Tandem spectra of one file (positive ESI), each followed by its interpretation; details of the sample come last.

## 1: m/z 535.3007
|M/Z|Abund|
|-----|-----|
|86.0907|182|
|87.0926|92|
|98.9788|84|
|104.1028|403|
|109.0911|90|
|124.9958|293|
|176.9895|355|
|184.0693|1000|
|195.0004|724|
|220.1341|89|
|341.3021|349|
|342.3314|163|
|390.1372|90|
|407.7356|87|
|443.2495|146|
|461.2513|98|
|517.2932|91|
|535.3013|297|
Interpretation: Best ion formula, uncertain: C24H49NaO9P+. This scan alone may not settle the call. It comes off at 7.6 min.

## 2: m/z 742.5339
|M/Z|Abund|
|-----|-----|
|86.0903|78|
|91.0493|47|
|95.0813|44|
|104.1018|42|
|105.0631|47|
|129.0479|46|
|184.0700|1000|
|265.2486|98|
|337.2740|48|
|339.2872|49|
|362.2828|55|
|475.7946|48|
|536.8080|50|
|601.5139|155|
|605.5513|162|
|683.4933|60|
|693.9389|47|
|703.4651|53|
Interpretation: Ion formula C41H77NO8P+; adduct and structure open. It comes off at 8.1 min.

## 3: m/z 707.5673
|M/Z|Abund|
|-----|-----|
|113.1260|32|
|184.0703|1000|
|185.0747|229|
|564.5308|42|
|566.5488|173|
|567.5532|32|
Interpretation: Best ion formula, uncertain: C38H80N2O7P+. It comes off at 8.7 min.

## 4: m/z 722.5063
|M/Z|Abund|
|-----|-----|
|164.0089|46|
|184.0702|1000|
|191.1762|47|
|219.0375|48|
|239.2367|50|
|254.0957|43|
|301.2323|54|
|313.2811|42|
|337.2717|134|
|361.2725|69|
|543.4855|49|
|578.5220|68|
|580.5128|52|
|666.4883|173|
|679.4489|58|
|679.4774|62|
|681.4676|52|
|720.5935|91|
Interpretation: Best ion formula, uncertain: C39H74NNaO7P+. Class: Glycerophospholipids. Another ion of the same compound would help confirm this. It comes off at 10.3 min.
Peak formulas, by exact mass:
  219.0375 = C6H13NaO5P+
  239.2367 = C16H31O+
  666.4883 = C38H69NO6P+ (CH5NaO lost)

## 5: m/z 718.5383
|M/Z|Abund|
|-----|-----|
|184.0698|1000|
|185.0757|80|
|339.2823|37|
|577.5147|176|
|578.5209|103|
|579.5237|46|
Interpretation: Ion formula C39H77NO8P+; adduct and structure open. It comes off at 10.0 min.

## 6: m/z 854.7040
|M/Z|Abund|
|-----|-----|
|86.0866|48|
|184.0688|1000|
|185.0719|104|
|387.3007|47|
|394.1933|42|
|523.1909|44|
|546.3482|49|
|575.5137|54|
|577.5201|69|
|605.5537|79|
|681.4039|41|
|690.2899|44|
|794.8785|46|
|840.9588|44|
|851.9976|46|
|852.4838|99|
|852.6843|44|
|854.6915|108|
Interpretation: Best ion formula, uncertain: C50H97NO7P+. This scan alone may not settle the call. Much of the strong signal is not assigned to this ion. It comes off at 7.4 min.

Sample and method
Organism or sample type: Homo sapiens
Mass spectrometer: maXis
Study design: Longitudinal sputum samples from six adults with cystic fibrosis were collected over about a year through stable periods, exacerbations and antibiotic treatment. The study examines how the microbiome and metabolome change over time and across disease states.
Clinical group: cystic fibrosis
Material: sputum
Extract: ethyl acetate and methanol
Method: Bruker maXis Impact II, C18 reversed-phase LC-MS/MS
Title: Longitudinal CF Sputum Samples
